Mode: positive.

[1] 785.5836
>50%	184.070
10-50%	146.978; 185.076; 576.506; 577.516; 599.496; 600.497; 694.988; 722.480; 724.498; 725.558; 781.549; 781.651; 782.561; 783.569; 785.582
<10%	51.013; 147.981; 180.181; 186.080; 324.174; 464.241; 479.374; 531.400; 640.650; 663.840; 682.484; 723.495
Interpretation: Best ion formula, uncertain: C43H82N2O8P+. This scan alone may not settle the call. Elutes at 676 s.

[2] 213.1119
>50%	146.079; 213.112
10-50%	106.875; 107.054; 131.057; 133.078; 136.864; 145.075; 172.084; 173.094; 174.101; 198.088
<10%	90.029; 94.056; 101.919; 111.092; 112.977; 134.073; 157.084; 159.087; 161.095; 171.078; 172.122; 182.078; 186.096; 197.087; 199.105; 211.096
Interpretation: Low-mass fragments fit 111.092 C6H11N2+. Elutes at 791 s.

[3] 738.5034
>50%	164.006
10-50%	83.081; 87.036; 101.063; 120.962; 134.082 [C5H12NO3+]; 137.061; 145.992; 165.006; 184.068; 239.055; 270.977; 298.059; 415.227; 556.500; 574.924; 575.500; 576.510; 577.504; 585.342; 597.482 [C37H66NaO4+]; 598.491; 599.496 [C37H68NaO4+]; 601.513 [C37H70NaO4+]; 674.602; 695.319; 695.473; 738.503 [C39H74NNaO8P+ (precursor)]
Interpretation: Best ion formula, uncertain: C39H74NNaO8P+. Likely class: Glycerophospholipids. Estimated probability 0.58. Elutes at 788 s.

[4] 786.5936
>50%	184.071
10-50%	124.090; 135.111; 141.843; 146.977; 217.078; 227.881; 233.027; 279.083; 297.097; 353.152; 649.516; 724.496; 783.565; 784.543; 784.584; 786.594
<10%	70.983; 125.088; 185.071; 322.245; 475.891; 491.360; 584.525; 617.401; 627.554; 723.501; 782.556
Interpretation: The ion is C44H85NO8P+. This scan alone may not settle the call. Elutes at 741 s.

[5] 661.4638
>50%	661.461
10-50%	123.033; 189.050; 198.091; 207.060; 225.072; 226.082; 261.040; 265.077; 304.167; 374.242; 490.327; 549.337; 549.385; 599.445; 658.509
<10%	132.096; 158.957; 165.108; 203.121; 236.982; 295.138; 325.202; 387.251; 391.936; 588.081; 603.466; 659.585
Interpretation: Best ion formula, uncertain: C37H66NaO8+. This ion alone may not settle the call. Elutes at 679 s.

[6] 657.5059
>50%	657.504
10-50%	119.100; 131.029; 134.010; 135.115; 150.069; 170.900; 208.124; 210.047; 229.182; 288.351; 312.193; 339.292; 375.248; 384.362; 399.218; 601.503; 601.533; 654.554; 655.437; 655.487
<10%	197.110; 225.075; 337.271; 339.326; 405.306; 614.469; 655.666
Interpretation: Best ion formula, uncertain: C39H70NaO6+. This ion alone may not settle the call. Elutes at 699 s.

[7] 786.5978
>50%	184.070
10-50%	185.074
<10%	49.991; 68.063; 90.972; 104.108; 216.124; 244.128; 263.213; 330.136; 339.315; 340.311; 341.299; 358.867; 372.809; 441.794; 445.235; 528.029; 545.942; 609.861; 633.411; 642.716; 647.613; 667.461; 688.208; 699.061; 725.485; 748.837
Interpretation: The ion is C44H85NO8P+. Elutes at 804 s.

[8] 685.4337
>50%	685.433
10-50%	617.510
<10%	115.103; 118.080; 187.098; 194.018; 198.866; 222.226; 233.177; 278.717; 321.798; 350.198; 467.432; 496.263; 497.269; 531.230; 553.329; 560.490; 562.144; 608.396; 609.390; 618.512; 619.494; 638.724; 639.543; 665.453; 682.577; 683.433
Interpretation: The ion is C42H63NaO4P+. This ion alone may not settle the call. Elutes at 771 s.

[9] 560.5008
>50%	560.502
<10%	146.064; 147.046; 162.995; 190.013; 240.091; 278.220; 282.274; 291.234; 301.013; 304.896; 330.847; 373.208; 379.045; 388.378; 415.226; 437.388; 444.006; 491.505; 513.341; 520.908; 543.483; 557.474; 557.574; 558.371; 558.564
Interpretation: The ion is C34H67NNaO3+. This ion alone may not settle the call. Elutes at 753 s.

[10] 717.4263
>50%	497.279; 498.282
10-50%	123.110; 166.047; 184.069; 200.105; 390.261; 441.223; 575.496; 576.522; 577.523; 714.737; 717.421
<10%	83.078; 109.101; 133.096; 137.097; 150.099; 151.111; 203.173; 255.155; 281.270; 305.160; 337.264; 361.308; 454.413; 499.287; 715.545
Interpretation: Low-mass fragments fit 137.097 C9H13O+, 133.096 C5H13N2O2+, 109.101 C8H13+. Elutes at 673 s.

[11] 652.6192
>50%	264.267 [C18H34N+]; 282.280 [C18H36NO+]
10-50%	93.064; 97.098; 121.095; 123.110; 147.012; 251.258; 252.267 [C17H34N+]; 253.307; 265.273; 266.279; 269.245 [C17H33O2+]; 271.013; 283.299 [C19H39O+]; 379.877; 382.023; 430.366; 489.094; 616.608; 617.610; 621.607; 634.612 [C41H80NO3+]; 650.464
<10%	264.947; 282.340; 414.433; 650.575
Interpretation: A weak lead: Cer 41:1;O3, C41H81NO4, [M+H]+. Estimated probability 0.58. Elutes at 770 s.

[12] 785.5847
>50%	184.071
10-50%	86.090; 87.042; 95.078; 107.010; 146.978; 249.151; 577.523; 578.510 [C36H68NO4+]; 598.492 [C35H69NO4P+]; 649.513; 666.479; 723.497; 781.545; 782.566; 783.577; 785.583
<10%	125.068; 265.113; 328.340; 466.368; 479.331; 500.671; 603.540; 623.103; 633.597; 645.501; 748.602
Interpretation: Best ion formula, uncertain: C43H82N2O8P+. Elutes at 696 s.

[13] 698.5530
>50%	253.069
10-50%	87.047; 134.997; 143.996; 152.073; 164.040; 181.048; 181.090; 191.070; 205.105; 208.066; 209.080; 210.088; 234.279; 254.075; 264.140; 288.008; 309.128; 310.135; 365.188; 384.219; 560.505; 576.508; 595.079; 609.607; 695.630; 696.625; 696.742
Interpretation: Best ion formula, uncertain: C40H76NO8+. This scan alone may not settle the call. Elutes at 764 s.

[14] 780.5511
>50%	146.978; 597.483; 721.477 [C41H70O8P+]; 780.553 [C44H79NO8P+ (precursor)]
10-50%	109.093; 184.069; 214.033; 226.950; 465.238 [C25H38O6P+]; 478.331 [C24H49NO6P+]; 481.379 [C29H54O3P+]; 482.372 [C28H53NO3P+]; 483.362; 575.506; 576.517; 577.513; 597.589; 598.492; 599.496; 722.484; 723.493 [C41H72O8P+]; 727.328
<10%	87.088; 118.085 [C5H12NO2+]; 124.120; 164.111; 211.141; 611.457 [C32H68O8P+]
Interpretation: Best ion formula, uncertain: C44H79NO8P+. Likely class: Glycerophospholipids. Estimated probability 0.58. Elutes at 707 s.

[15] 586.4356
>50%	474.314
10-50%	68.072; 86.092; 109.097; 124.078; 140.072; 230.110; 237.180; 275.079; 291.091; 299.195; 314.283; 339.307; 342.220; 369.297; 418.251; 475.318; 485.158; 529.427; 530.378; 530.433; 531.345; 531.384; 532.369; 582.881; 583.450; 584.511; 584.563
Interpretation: Best ion formula, uncertain: C38H56N3O2+. This scan alone may not settle the call. Elutes at 704 s.

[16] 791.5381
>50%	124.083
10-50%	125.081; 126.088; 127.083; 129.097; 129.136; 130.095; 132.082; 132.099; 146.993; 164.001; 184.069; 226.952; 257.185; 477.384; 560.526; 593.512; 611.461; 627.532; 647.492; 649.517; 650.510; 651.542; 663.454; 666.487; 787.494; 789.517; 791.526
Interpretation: Best ion formula, uncertain: C45H77NO8P+. What was isolated is the M+1 isotope of that ion. Elutes at 785 s.

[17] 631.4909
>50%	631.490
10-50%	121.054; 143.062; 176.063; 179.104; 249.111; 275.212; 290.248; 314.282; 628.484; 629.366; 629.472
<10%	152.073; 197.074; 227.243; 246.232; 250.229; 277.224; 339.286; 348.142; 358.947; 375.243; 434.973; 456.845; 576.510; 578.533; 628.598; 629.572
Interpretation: Best ion formula, uncertain: C39H67O6+. This scan alone may not settle the call. Elutes at 695 s.

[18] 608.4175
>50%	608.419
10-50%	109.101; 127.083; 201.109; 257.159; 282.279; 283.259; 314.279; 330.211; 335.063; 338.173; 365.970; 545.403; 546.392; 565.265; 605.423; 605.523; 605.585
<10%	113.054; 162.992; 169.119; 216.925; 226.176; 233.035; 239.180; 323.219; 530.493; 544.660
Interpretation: Best ion formula, uncertain: C36H60NNaO3P+. This ion alone may not settle the call. Elutes at 703 s.

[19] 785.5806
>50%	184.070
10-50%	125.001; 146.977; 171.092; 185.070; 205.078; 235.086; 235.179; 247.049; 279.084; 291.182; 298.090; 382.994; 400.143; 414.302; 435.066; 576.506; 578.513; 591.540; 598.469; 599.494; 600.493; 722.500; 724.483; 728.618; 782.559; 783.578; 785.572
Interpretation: Best ion formula, uncertain: C43H82N2O8P+. Elutes at 733 s.

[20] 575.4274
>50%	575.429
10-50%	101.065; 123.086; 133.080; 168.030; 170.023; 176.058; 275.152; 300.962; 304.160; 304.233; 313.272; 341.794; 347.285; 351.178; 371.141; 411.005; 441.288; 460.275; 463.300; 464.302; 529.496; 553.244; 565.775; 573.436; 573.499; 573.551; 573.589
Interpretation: Best ion formula, uncertain: C33H60NaO6+. This scan alone may not settle the call. Some main peaks are unassigned, so the spectrum may be mixed. Elutes at 699 s.

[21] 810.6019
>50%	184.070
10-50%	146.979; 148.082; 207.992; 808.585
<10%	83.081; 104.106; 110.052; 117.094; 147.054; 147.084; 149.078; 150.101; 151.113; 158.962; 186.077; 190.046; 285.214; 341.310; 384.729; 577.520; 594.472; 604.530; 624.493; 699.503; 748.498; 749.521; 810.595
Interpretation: The ion is C46H85NO8P+. Elutes at 788 s.

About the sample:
Source given for the study: Homo sapiens
Mass spectrometer: maXis
Study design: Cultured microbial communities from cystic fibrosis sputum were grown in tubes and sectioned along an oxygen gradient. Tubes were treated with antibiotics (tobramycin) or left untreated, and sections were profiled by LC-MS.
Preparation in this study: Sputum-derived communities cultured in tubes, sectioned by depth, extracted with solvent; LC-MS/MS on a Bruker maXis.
Material: sputum culture section
Treatment: tobramycin
Study: 3D WinCF Tubes
Keywords: cystic fibrosis
